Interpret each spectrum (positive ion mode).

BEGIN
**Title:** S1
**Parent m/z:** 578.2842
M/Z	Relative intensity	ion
120.0476	7	C4H10NOS+
120.0806	8	C8H10N+
129.1025	8	C6H13N2O+
148.0426	9	C5H10NO2S+
155.0818	7	C7H11N2O2+
175.1082	11	C7H15N2O3+
181.0972	10	C9H13N2O2+
185.0920	30	C8H13N2O3+
195.0768	7	C9H11N2O3+
203.1028	15	C8H15N2O4+
215.1394	16	C10H19N2O3+
216.1002	7
217.1329	8	C13H17N2O+
229.1540	100	C11H21N2O3+
230.1577	12
259.0747	15
267.1348	13
268.1290	15	C12H18N3O4+
288.0996	7
312.1894	19
331.1586	7
332.1277	19	C13H22N3O5S+
350.1370	15
351.1393	7
358.1784	10
376.1891	25
428.2133	8
514.2840	15
END
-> Ion C24H44N5O9S+, likely [M+H]+ of C24H43N5O9S; structure open. (p = 0.86). Elutes at 148 s.

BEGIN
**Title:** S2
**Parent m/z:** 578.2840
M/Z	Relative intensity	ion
120.0485	12	C4H10NOS+
120.0810	11	C8H10N+
181.0960	11
185.0923	28	C8H13N2O3+
197.1264	10
203.1010	16
215.1371	18
216.0965	12
217.1320	18
218.1360	11
226.1191	12	C10H16N3O3+
229.1541	100	C11H21N2O3+
230.1580	10
240.1341	12	C11H18N3O3+
244.1277	12
245.1263	19
259.0717	15
268.1312	17
288.0984	12
312.1906	15
331.1591	18
332.1264	18
333.1302	12
350.1362	20
376.1872	21
428.2146	20
429.2117	11
514.2838	21
END
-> Ion C24H44N5O9S+, likely [M+H]+ of C24H43N5O9S; structure open. (p = 0.85). Elutes at 149 s.

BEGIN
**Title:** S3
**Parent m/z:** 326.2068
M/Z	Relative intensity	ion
84.0814	6	C5H10N+
86.0966	13	C5H12N+
98.0606	7	C5H8NO+
103.0540	10	C8H7+
110.0710	22	C5H8N3+
116.0707	42	C5H10NO2+
120.0807	15	C8H10N+
129.1017	10	C6H13N2O+ (C10H15NO3 lost)
130.1005	6
136.0772	6	C8H10NO+ (C8H18N2O3 lost)
137.0699	8	C7H9N2O+ (C9H19NO3 lost)
140.0773	6
146.0614	7	C9H8NO+ (C7H20N2O3 lost)
158.0597	6	C10H8NO+ (C6H20N2O3 lost)
175.1156	7
181.0957	14	C9H13N2O2+ (C7H15NO2 lost)
183.1134	6	C9H15N2O2+ (C7H13NO2 lost)
183.1485	100	C10H19N2O+ (C6H9NO3 lost)
184.1513	17
187.1025	5
195.1163	6	C15H15+ (CH13N3O4 lost)
201.0638	5
211.1436	22	C11H19N2O2+ (C5H9NO2 lost)
215.1383	11	C10H19N2O3+ (C6H9NO lost)
229.1540	70	C11H21N2O3+ (C5H7NO lost)
230.1603	7
231.1693	7	C11H23N2O3+ (C5H5NO lost)
272.1689	10
END
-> Ion C16H28N3O4+, likely [M+H]+ of C16H27N3O4; structure open. This scan alone may not settle the call. (p = 0.89). Elutes at 151 s.
Ranked candidates for C16H27N3O4 [M+H]+: Pro-Pro-Ile, CCC(C)C(NC(=O)C1CCCN1C(=O)C1CCCN1)C(=O)O (12%); not listed (88%)

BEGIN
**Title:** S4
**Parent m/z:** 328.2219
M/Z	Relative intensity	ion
84.0822	12	C5H10N+
86.0965	10	C5H12N+
95.0605	5	C5H7N2+
98.0579	7
110.0709	34	C5H8N3+
114.0948	6
116.0708	16	C5H10NO2+
118.0870	7	C5H12NO2+
120.0803	15	C8H10N+
129.0630	6
129.1017	8	C6H13N2O+ (C10H17NO3 lost)
138.0913	7	C8H12NO+ (C8H18N2O3 lost)
147.1122	7	C6H15N2O2+ (C10H15NO2 lost)
155.1189	8	C8H15N2O+ (C8H15NO3 lost)
175.1208	9
181.0994	8
183.1127	18	C9H15N2O2+ (C7H15NO2 lost)
183.1486	56	C10H19N2O+ (C6H11NO3 lost)
184.1517	14
197.1257	10
201.0672	14
211.1428	7	C11H19N2O2+ (C5H11NO2 lost)
215.1388	14	C10H19N2O3+ (C6H11NO lost)
227.1120	9
229.1537	100	C11H21N2O3+ (C5H9NO lost)
230.1551	15
231.1695	5	C11H23N2O3+ (C5H7NO lost)
244.1633	6	C11H22N3O3+ (C5H8O lost)
END
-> Tentatively Diprotin B, CC(C)CC(NC(=O)C1CCCN1C(=O)C(N)C(C)C)C(=O)O or a related isomer (C16H29N3O4, [M+H]+). (p = 0.52). Elutes at 154 s.
Ranked candidates for C16H29N3O4 [M+H]+: Diprotin B, CC(C)CC(NC(=O)C1CCCN1C(=O)C(N)C(C)C)C(=O)O (26%); CCC(C)C(NC(=O)C1CCCN1C(=O)C(N)C(C)C)C(=O)O (14%); not listed (60%)

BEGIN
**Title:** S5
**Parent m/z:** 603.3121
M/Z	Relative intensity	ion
136.0750	9	C8H10NO+
147.0765	14	C5H11N2O3+
169.1329	14	C9H17N2O+
197.1283	20	C10H17N2O2+
227.1021	4
233.1268	8
244.1291	100	C10H18N3O4+
245.1316	13
261.1243	5	C14H17N2O3+
360.1889	4
407.1898	8
603.3130	16	precursor
END
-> Likely CC(C)C(N)C(=O)N1CCCC1C(=O)NC(Cc1ccc(O)cc1)C(=O)N1CCCC1C(=O)NC(CCC(N)=O)C(=O)O or a close isomer (C29H42N6O8, [M+H]+). Class: Polypeptides. (p = 0.77). Elutes at 156 s.
Ranked candidates for C29H42N6O8 [M+H]+: CC(C)C(N)C(=O)N1CCCC1C(=O)NC(Cc1ccc(O)cc1)C(=O)N1CCCC1C(=O)NC(CCC(N)=O)C(=O)O (77%); not listed (23%)

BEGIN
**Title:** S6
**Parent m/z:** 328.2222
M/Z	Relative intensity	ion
84.0449	7	C4H6NO+
84.0825	7	C5H10N+
86.0959	11	C5H12N+
98.0595	8	C5H8NO+
110.0726	11
115.0871	5	C5H11N2O+
116.0698	5	C5H10NO2+
129.1020	8	C6H13N2O+ (C10H17NO3 lost)
132.1008	6	C6H14NO2+ (C10H16N2O2 lost)
156.0731	5
164.0956	4
169.1335	10	C9H17N2O+ (C7H13NO3 lost)
183.1115	5	C9H15N2O2+ (C7H15NO2 lost)
183.1483	15	C10H19N2O+ (C6H11NO3 lost)
195.1107	4	C10H15N2O2+ (C6H15NO2 lost)
197.1283	4	C10H17N2O2+ (C6H13NO2 lost)
208.1081	5
211.1433	6	C11H19N2O2+ (C5H11NO2 lost)
215.1385	100	C10H19N2O3+ (C6H11NO lost)
216.1394	19
227.1099	4
229.1539	92	C11H21N2O3+ (C5H9NO lost)
230.1564	14
235.1194	5
276.1662	5
328.2183	4
END
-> Tentatively Ile-Pro-Val, CCC(C)C(N)C(=O)N1CCCC1C(=O)NC(C(=O)O)C(C)C or a related isomer (C16H29N3O4, [M+H]+). (p = 0.51). Elutes at 161 s.
Ranked candidates for C16H29N3O4 [M+H]+: CCC(C)C(NC(=O)C1CCCN1C(=O)C(N)C(C)C)C(=O)O (24%); Diprotin B, CC(C)CC(NC(=O)C1CCCN1C(=O)C(N)C(C)C)C(=O)O (17%); Ile-Pro-Val, CCC(C)C(N)C(=O)N1CCCC1C(=O)NC(C(=O)O)C(C)C (7%); not listed (52%)

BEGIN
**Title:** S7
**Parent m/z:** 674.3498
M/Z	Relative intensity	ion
147.0766	13	C5H11N2O3+
233.1283	13	C13H17N2O2+
244.1294	100
245.1316	11
261.1230	8	C14H17N2O3+
268.1643	6
504.2448	18
505.2471	5
END
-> Tentatively CC(N)C(=O)NC(C(=O)N1CCCC1C(=O)NC(Cc1ccc(O)cc1)C(=O)N1CCCC1C(=O)NC(CCC(N)=O)C(=O)O)C(C)C or a related isomer (C32H47N7O9, [M+H]+). (p = 0.51). Elutes at 162 s.
Ranked candidates for C32H47N7O9 [M+H]+: CC(N)C(=O)NC(C(=O)N1CCCC1C(=O)NC(Cc1ccc(O)cc1)C(=O)N1CCCC1C(=O)NC(CCC(N)=O)C(=O)O)C(C)C (51%); not listed (49%)

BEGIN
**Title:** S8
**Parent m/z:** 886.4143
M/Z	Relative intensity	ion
195.1142	8	C10H15N2O2+
215.1373	12
227.1013	8
229.1552	10	C11H21N2O3+
244.1279	17
263.1377	29
296.1239	12
296.1580	9
314.1691	8
324.1547	35
329.1820	7
385.2437	11
409.2442	7
411.1866	6
437.2384	22
438.2406	7
522.2174	15
540.2294	10
551.2819	9
573.2869	9
635.3047	8
653.3118	28
654.3154	10
670.3387	100
671.3344	53
672.3326	16
851.3853	6	C37H55N8O15+ (H2O + NH3 lost)
886.4135	54	precursor
END
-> Ion C37H60N9O16+, likely [M+H]+ of C37H59N9O16; structure open. (p = 0.78). Elutes at 164 s.

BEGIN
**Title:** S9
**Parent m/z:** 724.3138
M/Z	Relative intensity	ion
120.0812	16	C8H10N+
157.0959	17
167.0808	14	C8H11N2O2+
169.0966	8	C8H13N2O2+
185.0922	35	C8H13N2O3+
207.1124	11	C11H15N2O2+
217.0817	28
217.1177	8
235.1071	18	C12H15N2O3+
244.1280	10
253.1169	22
256.1295	7
288.1185	22
312.1192	7
314.1481	19
322.1380	7
331.1583	11
332.1599	16
419.1924	10
428.2132	49
429.2138	14
437.2018	100
438.2048	22
472.2061	9
508.2387	17
601.2595	11
619.2685	10
724.3140	20
END
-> Ion C31H46N7O13+, likely [M+H]+ of C31H45N7O13; structure open. Class: Polypeptides. (p = 0.89). Elutes at 164 s.
Ranked candidates for C31H45N7O13 [M+H]+: CC(NC(=O)C(CCC(=O)O)NC(=O)C(N)CO)C(=O)N1CCCC1C(=O)NC(CO)C(=O)NC(Cc1ccccc1)C(=O)NC(CO)C(=O)O (in silico) (16%); CC(NC(=O)C(CO)NC(=O)C(N)CCC(=O)O)C(=O)N1CCCC1C(=O)NC(CO)C(=O)NC(Cc1ccccc1)C(=O)NC(CO)C(=O)O (in silico) (4%); not listed (80%)

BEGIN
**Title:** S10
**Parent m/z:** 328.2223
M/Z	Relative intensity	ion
84.0450	4	C4H6NO+
86.0977	10	C5H12N+
110.0715	7	C5H8N3+
116.0700	5	C5H10NO2+
122.0969	5	C8H12N+
139.1234	9	C8H15N2+ (C8H15NO4 lost)
169.1326	10	C9H17N2O+ (C7H13NO3 lost)
183.1129	8	C9H15N2O2+ (C7H15NO2 lost)
183.1497	5	C10H19N2O+ (C6H11NO3 lost)
211.1435	5	C11H19N2O2+ (C5H11NO2 lost)
215.1387	100	C10H19N2O3+ (C6H11NO lost)
216.1419	8
229.1541	12	C11H21N2O3+ (C5H9NO lost)
END
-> Tentatively Ile-Pro-Val, CCC(C)C(N)C(=O)N1CCCC1C(=O)NC(C(=O)O)C(C)C or a related isomer (C16H29N3O4, [M+H]+). (p = 0.51). Elutes at 165 s.
Ranked candidates for C16H29N3O4 [M+H]+: Ile-Pro-Val, CCC(C)C(N)C(=O)N1CCCC1C(=O)NC(C(=O)O)C(C)C (31%); Leu-Pro-Val, CC(C)CC(N)C(=O)N1CCCC1C(=O)NC(C(=O)O)C(C)C (6%); Diprotin B, CC(C)CC(NC(=O)C1CCCN1C(=O)C(N)C(C)C)C(=O)O (4%); not listed (59%)

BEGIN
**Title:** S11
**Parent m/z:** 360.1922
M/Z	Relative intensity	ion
98.0614	5	C5H8NO+
116.0709	30	C5H10NO2+
120.0807	48	C8H10N+
144.0812	11	C10H10N+
159.0649	4	C7H11O4+
166.0848	5	C9H12NO2+ (C10H14N2O2 lost)
167.0815	7	C8H11N2O2+ (C11H15NO2 lost)
169.0764	58	C11H9N2+ (C8H17NO4 lost)
170.0793	8
171.0930	4	C11H11N2+ (C8H15NO4 lost)
197.0698	9	C12H9N2O+ (C7H17NO3 lost)
201.1218	5	C9H17N2O3+ (C10H9NO lost)
215.0811	4	C12H11N2O2+ (C7H15NO2 lost)
217.1337	54	C13H17N2O+ (C6H9NO3 lost)
218.1364	10
229.1546	18	C11H21N2O3+ (C8H5NO lost)
245.1273	7	C14H17N2O2+ (C5H9NO2 lost)
263.1391	100	C14H19N2O3+ (C5H7NO lost)
264.1432	10
360.1897	13	precursor
END
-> Tentatively Pro-Phe-Pro, O=C(NC(Cc1ccccc1)C(=O)N1CCCC1C(=O)O)C1CCCN1 or a related isomer (C19H25N3O4, [M+H]+). Class: Polypeptides. (p = 0.51). Elutes at 171 s.
Ranked candidates for C19H25N3O4 [M+H]+: Pro-Phe-Pro, O=C(NC(Cc1ccccc1)C(=O)N1CCCC1C(=O)O)C1CCCN1 (51%); Phe-Pro-Pro, NC(Cc1ccccc1)C(=O)N1CCCC1C(=O)N1CCCC1C(=O)O (8%); not listed (41%)

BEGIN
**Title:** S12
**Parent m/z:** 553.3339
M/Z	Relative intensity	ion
147.0766	23	C5H11N2O3+
169.1333	4	C9H17N2O+
183.1494	21	C10H19N2O+
197.1286	5	C10H17N2O2+
211.1441	28	C11H19N2O2+
227.1023	7
244.1295	100	C10H18N3O4+
245.1296	12	C14H17N2O2+
553.3333	8	precursor
END
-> Tentatively CC(C)CC(N)C(=O)N1CCCC1C(=O)NC(C(=O)N1CCCC1C(=O)NC(CCC(N)=O)C(=O)O)C(C)C or a related isomer (C26H44N6O7, [M+H]+). (p = 0.54). Elutes at 173 s.
Ranked candidates for C26H44N6O7 [M+H]+: CC(C)CC(N)C(=O)N1CCCC1C(=O)NC(C(=O)N1CCCC1C(=O)NC(CCC(N)=O)C(=O)O)C(C)C (54%); CCC(C)C(N)C(=O)N1CCCC1C(=O)NC(C(=O)N1CCCC1C(=O)NC(CCC(N)=O)C(=O)O)C(C)C (in silico) (7%); not listed (39%)

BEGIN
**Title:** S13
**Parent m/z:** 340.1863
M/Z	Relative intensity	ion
84.0455	19	C4H6NO+
84.0821	8	C5H10N+
86.0977	17	C5H12N+
93.0450	6	C5H5N2+
110.0722	18	C5H8N3+
120.0805	6	C8H10N+
126.0525	5
127.0854	6	C6H11N2O+
129.1039	8	C6H13N2O+
130.0858	5	C6H12NO2+
136.0765	7	C8H10NO+
147.1085	8
151.0846	7
163.0857	5	C9H11N2O+ (C7H15NO4 lost)
169.1311	6
177.1010	7	C10H13N2O+ (C6H13NO4 lost)
181.0972	100	C9H13N2O2+ (C7H13NO3 lost)
181.1308	5
182.0992	10
184.1458	6	C9H18N3O+ (C7H8O4 lost)
195.0779	5	C9H11N2O3+ (C7H15NO2 lost)
197.1265	10	C10H17N2O2+ (C6H9NO3 lost)
209.0925	34	C10H13N2O3+ (C6H13NO2 lost)
211.1458	10	C11H19N2O2+ (C5H7NO3 lost)
217.1051	5
226.1541	6	C11H20N3O2+ (C5H6O3 lost)
229.1552	19	C11H21N2O3+ (C5H5NO2 lost)
235.1163	8
END
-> Ion C16H26N3O5+, likely [M+H]+ of C16H25N3O5; structure open. (p = 0.75). Elutes at 175 s.

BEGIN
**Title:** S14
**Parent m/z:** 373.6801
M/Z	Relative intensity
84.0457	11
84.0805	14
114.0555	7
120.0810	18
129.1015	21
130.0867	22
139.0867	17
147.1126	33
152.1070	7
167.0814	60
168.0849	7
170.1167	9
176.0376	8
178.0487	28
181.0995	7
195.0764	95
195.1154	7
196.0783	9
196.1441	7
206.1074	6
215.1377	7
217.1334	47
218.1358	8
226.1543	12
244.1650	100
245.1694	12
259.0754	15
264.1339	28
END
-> Low-mass fragments fit 84.0805 C5H10N+, 84.0457 C4H6NO+. Formula: undetermined. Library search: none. Elutes at 175 s.

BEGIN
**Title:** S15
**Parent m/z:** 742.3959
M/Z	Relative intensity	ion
155.0818	17	C7H11N2O2+
169.1329	23	C9H17N2O+
185.1644	10	C10H21N2O+
197.1278	17	C10H17N2O2+
215.1394	48	C10H19N2O3+
217.1185	11
230.1134	11
244.1290	13
244.1649	11	C11H22N3O3+
254.1496	10	C12H20N3O3+
284.1235	69
300.1553	10
314.1708	13
331.1591	14
355.1958	18
369.2122	15
383.1908	52
384.1925	13
397.2072	45
415.2170	11
427.2181	21
468.2801	26
496.2761	62
497.2774	16
567.3498	10
595.3434	19
643.3293	24	C28H47N6O11+ (C5H9NO lost)
742.3957	100	precursor
END
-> Tentatively CCC(C)C(NC(=O)C(CCC(=O)O)NC(=O)CNC(=O)C1CCCN1C(=O)C(N)C(C)C)C(=O)NC(C(=O)NC(CCC(=O)O)C(=O)O)C(C)C or a related isomer (C33H55N7O12, [M+H]+). (p = 0.59). Elutes at 181 s.
Ranked candidates for C33H55N7O12 [M+H]+: CCC(C)C(NC(=O)C(CCC(=O)O)NC(=O)CNC(=O)C1CCCN1C(=O)C(N)C(C)C)C(=O)NC(C(=O)NC(CCC(=O)O)C(=O)O)C(C)C (59%); CC(C)CC(NC(=O)C(CCC(=O)O)NC(=O)CNC(=O)C1CCCN1C(=O)C(N)C(C)C)C(=O)NC(C(=O)NC(CCC(=O)O)C(=O)O)C(C)C (in silico) (3%); not listed (38%)

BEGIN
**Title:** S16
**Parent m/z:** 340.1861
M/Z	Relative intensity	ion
84.0455	7	C4H6NO+
84.0815	5	C5H10N+
86.0977	10	C5H12N+
110.0706	8	C5H8N3+
129.1039	5	C6H13N2O+
132.1024	5	C6H14NO2+
138.0738	4
181.0962	36	C9H13N2O2+ (C7H13NO3 lost)
182.0954	5	C13H12N+ (C3H14N2O5 lost)
183.1501	13	C10H19N2O+ (C6H7NO4 lost)
209.0931	13	C10H13N2O3+ (C6H13NO2 lost)
211.1432	5	C11H19N2O2+ (C5H7NO3 lost)
229.1548	100	C11H21N2O3+ (C5H5NO2 lost)
230.1585	13
END
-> Ion C16H26N3O5+, likely [M+H]+ of C16H25N3O5; structure open. (p = 0.82). Elutes at 181 s.

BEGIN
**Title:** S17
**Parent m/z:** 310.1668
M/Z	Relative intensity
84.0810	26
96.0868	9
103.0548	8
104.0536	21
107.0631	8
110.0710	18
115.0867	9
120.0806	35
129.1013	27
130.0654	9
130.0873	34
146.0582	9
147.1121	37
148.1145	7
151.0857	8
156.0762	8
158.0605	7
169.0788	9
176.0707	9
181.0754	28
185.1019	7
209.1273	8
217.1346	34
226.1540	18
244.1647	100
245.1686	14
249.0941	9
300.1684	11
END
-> Low-mass fragments fit 115.0867 C5H11N2O+, 84.0810 C5H10N+. Formula: undetermined. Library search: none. Elutes at 183 s.

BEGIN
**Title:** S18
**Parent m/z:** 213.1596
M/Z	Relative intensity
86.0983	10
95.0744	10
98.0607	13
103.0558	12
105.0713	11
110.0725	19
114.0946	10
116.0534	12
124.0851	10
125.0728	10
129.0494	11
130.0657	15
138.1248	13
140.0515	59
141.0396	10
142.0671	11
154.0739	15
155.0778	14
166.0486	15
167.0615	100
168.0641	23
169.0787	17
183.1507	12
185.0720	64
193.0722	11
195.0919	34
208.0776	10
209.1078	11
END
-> Ion formula C11H21N2O2+; adduct and structure open. This scan alone may not settle the call. Some main peaks are unassigned, so the spectrum may be mixed. Elutes at 187 s.

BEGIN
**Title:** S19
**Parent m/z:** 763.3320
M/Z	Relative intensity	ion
129.1025	5	C6H13N2O+
147.1123	8	C6H15N2O2+
184.0609	6
212.0552	12
217.1328	10	C13H17N2O+
226.1551	17	C11H20N3O2+
244.1652	90	C11H22N3O3+
245.1682	11
276.0538	18
309.1081	12
314.1690	4
345.1108	29
346.1142	7
373.1049	19
374.1082	4
428.1790	8
488.2851	4
492.1787	14
520.1719	6
699.3348	48
700.3363	20
701.3388	6
763.3324	100	precursor
END
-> Ion formula probably C35H51N6O11S+. (p = 0.59). Elutes at 190 s.

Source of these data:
Source given for the study: environmental samples
Mass spectrometer: maXis
Study design: Bacteria isolated from several cave sites were profiled by untargeted LC-MS/MS metabolomics. Samples were run on multi-well plates together with blank and wash runs.
Preparation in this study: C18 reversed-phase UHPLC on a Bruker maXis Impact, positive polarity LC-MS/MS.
Setting: cave
Material: bacterial isolate
Data set: Cave Bacteria Metabolic Profiling
Accession: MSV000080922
